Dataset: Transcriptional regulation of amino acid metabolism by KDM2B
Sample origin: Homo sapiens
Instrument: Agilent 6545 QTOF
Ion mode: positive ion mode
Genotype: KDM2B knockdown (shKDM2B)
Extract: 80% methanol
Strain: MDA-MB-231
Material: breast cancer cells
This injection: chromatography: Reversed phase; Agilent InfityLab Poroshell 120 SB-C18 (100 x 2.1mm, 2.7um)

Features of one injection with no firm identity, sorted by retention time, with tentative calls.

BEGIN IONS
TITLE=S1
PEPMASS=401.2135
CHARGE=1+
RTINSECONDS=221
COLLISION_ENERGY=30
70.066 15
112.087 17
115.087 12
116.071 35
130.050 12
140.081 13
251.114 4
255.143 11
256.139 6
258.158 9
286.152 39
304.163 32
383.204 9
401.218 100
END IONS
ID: Candidate ion formulas, none certain: C16H29N6O6+, score 0.56. If right, neutral C16H28N6O6, [M+H]+. Assuming C16H29N6O6+: fragments: 383.204 C16H27N6O5+, 304.163 C11H22N5O5+, 286.152 C11H20N5O4+, 258.158 C10H20N5O3+, 130.050 C5H8NO3+, 116.071 C5H10NO2+, 115.087 C5H11N2O+, 112.087 C5H10N3+, 70.066 C4H8N+. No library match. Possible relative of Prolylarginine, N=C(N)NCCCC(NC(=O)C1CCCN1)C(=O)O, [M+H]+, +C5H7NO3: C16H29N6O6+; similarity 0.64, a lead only.

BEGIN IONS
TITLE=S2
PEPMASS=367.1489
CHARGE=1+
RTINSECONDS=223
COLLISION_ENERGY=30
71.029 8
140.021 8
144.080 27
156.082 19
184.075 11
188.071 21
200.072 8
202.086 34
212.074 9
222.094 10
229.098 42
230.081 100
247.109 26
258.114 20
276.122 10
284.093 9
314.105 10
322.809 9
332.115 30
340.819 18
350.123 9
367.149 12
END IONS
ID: [M+H]+ of C17H22N2O7; best candidate, uncertain: Tryptophan 2-C-mannoside, NC(Cc1c(C2OC(CO)C(O)C(O)C2O)[nH]c2ccccc12)C(=O)O. Confidence 0.60.
Assigned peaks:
367.149 = C17H23N2O7+ (precursor)
350.123 = C17H20NO7+ (NH3 lost)
332.115 = C17H18NO6+ (H2O + NH3 lost)
284.093 = C16H14NO4+ (CH9NO3 lost)
258.114 = C15H16NO3+
247.109 = C13H15N2O3+
230.081 = C13H12NO3+
229.098 = C13H13N2O2+
202.086 = C12H12NO2+
200.072 = C12H10NO2+
188.071 = C11H10NO2+
156.082 = C11H10N+
144.080 = C10H10N+
Chance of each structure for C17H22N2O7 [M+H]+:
Tryptophan 2-C-mannoside, NC(Cc1c(C2OC(CO)C(O)C(O)C2O)[nH]c2ccccc12)C(=O)O (60%)
O=C(O)C1Cc2c([nH]c3ccccc23)C(C(O)C(O)C(O)C(O)CO)N1 (14%)
1-beta-D-Glucopyranosyl-L-tryptophan, NC(Cc1cn(C2OC(CO)C(O)C(O)C2O)c2ccccc12)C(=O)O (4%)
none of these (22%)

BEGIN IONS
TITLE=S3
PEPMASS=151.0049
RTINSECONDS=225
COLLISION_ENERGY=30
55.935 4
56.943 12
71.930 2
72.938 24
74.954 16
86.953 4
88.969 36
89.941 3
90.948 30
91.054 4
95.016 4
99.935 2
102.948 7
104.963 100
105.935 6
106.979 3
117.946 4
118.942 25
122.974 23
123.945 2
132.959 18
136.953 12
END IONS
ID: Reads as inorganic or metal-containing ion. Confidence 0.80.

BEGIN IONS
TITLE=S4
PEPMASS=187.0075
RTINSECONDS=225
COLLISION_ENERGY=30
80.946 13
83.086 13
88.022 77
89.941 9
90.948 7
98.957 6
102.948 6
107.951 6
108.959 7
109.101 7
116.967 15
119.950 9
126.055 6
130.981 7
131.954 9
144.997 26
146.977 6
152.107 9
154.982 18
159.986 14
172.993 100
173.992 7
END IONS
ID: No formula scored well. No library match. The spectrum may be mixed.

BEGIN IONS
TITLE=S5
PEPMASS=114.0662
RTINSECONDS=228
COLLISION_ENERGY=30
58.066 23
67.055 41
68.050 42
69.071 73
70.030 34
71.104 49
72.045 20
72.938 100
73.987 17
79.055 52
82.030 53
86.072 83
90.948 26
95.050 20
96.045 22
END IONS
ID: Tentative composition C4H8N3O+.

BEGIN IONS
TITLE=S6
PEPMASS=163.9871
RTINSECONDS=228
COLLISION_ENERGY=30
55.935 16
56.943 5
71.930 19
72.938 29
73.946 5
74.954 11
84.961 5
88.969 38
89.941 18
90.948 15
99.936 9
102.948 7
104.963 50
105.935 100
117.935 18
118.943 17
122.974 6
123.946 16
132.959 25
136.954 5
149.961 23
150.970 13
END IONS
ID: Reads as inorganic or metal-containing ion. Confidence 0.80.

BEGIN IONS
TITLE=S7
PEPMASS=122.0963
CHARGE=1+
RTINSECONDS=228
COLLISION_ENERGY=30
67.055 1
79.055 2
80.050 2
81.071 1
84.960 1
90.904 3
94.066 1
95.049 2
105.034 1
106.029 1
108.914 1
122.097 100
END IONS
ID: Composition C8H12N+; not identified further.

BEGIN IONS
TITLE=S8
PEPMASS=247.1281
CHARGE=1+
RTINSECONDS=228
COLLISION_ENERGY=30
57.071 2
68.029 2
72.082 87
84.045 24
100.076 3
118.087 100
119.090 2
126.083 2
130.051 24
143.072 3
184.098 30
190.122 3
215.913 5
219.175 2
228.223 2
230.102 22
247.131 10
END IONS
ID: [M+H]+ of C10H18N2O5; best candidate, uncertain: gamma-glutamylvaline, CC(C)C(NC(=O)CCC(N)C(=O)O)C(=O)O. Class: Carboxylic acids and derivatives. Confidence 0.70.
Assigned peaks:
247.131 = C10H19N2O5+ (precursor)
184.098 = C9H14NO3+ (CH5NO2 lost)
130.051 = C5H8NO3+
118.087 = C5H12NO2+
84.045 = C4H6NO+
72.082 = C4H10N+
Chance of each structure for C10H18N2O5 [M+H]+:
gamma-glutamylvaline, CC(C)C(NC(=O)CCC(N)C(=O)O)C(=O)O (70%)
2-amino-5-[[(1S)-1-carboxybutyl]amino]-5-oxopentanoic acid, CCCC(NC(=O)CCC(N)C(=O)O)C(=O)O (4%)
none of these (26%)

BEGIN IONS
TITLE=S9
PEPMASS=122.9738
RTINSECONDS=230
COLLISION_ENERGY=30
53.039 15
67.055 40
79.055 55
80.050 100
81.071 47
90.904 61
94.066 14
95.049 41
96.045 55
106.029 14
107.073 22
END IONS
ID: No formula scored well. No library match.

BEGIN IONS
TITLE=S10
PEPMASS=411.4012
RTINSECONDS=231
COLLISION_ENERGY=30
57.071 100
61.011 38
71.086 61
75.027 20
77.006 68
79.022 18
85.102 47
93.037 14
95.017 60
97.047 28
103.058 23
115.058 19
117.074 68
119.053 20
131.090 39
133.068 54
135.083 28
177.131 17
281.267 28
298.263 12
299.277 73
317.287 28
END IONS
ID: Small ions: 85.102 C6H13+, 71.086 C5H11+. No formula scored well. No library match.

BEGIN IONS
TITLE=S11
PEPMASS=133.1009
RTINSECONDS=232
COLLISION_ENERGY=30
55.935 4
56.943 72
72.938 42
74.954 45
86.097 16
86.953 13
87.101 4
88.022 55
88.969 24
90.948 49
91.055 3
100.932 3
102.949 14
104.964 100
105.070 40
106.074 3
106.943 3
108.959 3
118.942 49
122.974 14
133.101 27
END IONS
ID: Reads as inorganic or metal-containing ion. Confidence 0.80.

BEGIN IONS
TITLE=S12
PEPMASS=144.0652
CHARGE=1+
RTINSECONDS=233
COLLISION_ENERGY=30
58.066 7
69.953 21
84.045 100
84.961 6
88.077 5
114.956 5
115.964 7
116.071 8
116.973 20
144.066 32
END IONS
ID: Composition C6H10NO3+; not identified further. A better scan would help confirm this. Confidence 0.98.
Assigned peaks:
144.066 = C6H10NO3+ (precursor)
116.071 = C5H10NO2+ (CO lost)
84.045 = C4H6NO+ (C2H4O2 lost)
58.066 = C3H8N+ (C3H2O3 lost)
Chance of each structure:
Methyl L-pyroglutamate, COC(=O)C1CCC(O)=N1 as [M+H]+ (12%)
methyl glutamate, COC(=O)C(N)CCC(=O)O as [M+H-H2O]+ (6%)
Glutamic acid gamma methyl ester, COC(=O)CCC(N)C(=O)O as [M+H-H2O]+ (5%)
none of these (77%)

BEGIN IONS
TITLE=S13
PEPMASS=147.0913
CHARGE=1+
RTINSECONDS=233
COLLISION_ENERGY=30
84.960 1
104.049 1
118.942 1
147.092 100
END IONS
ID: [M+H]+ of C9H10N2; best candidate, uncertain: 2-Phenyl-2-imidazoline, c1ccc(C2=NCCN2)cc1.

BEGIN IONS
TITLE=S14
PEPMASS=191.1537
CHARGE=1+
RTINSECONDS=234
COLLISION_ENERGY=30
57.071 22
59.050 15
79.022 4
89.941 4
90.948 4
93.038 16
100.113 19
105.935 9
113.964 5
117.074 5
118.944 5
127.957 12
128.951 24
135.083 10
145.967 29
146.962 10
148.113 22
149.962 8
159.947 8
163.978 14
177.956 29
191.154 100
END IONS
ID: Small ions: 148.113 C10H14N+, 100.113 C6H14N+. No formula scored well. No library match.

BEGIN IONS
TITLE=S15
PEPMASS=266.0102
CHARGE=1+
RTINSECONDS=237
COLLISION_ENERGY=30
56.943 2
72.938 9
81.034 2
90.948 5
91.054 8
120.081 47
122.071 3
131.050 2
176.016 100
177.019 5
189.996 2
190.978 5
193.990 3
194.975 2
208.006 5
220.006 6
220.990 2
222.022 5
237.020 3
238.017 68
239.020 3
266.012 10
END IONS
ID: Precursor loses CO to 238.017. Small ions: 91.054 C7H7+. No formula scored well. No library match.

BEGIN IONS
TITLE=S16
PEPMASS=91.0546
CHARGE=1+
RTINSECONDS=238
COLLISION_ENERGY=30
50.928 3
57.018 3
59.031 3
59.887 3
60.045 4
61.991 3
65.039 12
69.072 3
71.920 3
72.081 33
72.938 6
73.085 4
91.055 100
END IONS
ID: No formula scored well. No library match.

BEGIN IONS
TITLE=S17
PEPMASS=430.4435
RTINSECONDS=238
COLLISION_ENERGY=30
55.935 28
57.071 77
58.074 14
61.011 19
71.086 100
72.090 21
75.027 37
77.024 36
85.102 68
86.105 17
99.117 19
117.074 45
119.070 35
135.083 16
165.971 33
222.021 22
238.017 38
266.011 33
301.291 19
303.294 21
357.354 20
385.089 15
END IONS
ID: Small ions: 119.070 C5H11O3+, 99.117 C7H15+, 85.102 C6H13+, 77.024 C2H5O3+, 71.086 C5H11+. No formula scored well. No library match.

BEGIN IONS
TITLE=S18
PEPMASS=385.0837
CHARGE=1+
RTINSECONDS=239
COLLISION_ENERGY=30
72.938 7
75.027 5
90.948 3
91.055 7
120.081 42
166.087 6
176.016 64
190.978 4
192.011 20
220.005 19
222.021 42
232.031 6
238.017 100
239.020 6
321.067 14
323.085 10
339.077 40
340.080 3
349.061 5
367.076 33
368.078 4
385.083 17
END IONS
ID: Precursor loses H2O to 367.076. Small ions: 166.087 C9H12NO2+, 120.081 C8H10N+, 91.055 C7H7+. Possible markers: 120.081 (phenylalanine immonium). Candidate ion formulas, none certain: C16H15F2N2O7+, score 0.36. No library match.

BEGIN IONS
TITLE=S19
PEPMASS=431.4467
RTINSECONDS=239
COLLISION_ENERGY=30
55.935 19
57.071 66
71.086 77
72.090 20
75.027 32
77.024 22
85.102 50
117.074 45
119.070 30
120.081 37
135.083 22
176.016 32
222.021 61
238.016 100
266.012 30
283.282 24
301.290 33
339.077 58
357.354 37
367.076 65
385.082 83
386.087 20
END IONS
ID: Small ions: 120.081 C8H10N+, 85.102 C6H13+, 77.024 C2H5O3+, 71.086 C5H11+. Possible markers: 120.081 (phenylalanine immonium). No formula scored well. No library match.

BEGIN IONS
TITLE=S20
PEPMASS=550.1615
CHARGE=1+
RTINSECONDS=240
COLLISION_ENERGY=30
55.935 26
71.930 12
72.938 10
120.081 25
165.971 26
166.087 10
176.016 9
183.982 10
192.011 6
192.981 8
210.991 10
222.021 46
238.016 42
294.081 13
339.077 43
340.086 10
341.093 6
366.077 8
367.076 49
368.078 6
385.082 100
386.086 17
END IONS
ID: Small ions: 166.087 C9H12NO2+, 120.081 C8H10N+. Possible markers: 120.081 (phenylalanine immonium). No formula scored well. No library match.

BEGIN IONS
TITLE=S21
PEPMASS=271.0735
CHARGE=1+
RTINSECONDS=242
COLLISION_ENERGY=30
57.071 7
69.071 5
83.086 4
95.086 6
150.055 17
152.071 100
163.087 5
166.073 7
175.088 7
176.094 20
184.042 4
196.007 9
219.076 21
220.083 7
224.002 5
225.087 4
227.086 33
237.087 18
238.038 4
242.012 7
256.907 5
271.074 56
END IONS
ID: Tentative composition C11H15N2O4S+. Confidence 0.63.
Assigned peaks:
271.074 = C11H15N2O4S+ (precursor)
237.087 = C11H13N2O4+ (H2S lost)
227.086 = C10H15N2O2S+ (CO2 lost)
219.076 = C11H11N2O3+ (H4OS lost)
196.007 = C8H6NO3S+ (C3H9NO lost)
175.088 = C10H11N2O+ (CH4O3S lost)
163.087 = C9H11N2O+
152.071 = C8H10NO2+
150.055 = C8H8NO2+
95.086 = C7H11+
83.086 = C6H11+
69.071 = C5H9+
57.071 = C4H9+
Chance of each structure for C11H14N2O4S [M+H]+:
Cc1ncc(CO)c(C2NC(C(=O)O)CS2)c1O (49%)
none of these (51%)

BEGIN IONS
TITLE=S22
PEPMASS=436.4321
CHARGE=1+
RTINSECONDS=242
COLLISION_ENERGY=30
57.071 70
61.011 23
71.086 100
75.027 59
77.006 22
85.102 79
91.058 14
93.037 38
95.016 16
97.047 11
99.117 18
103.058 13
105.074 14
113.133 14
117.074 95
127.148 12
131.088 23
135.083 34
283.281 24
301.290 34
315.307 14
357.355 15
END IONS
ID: Small ions: 127.148 C9H19+, 113.133 C8H17+, 99.117 C7H15+, 85.102 C6H13+, 71.086 C5H11+. No formula scored well. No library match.
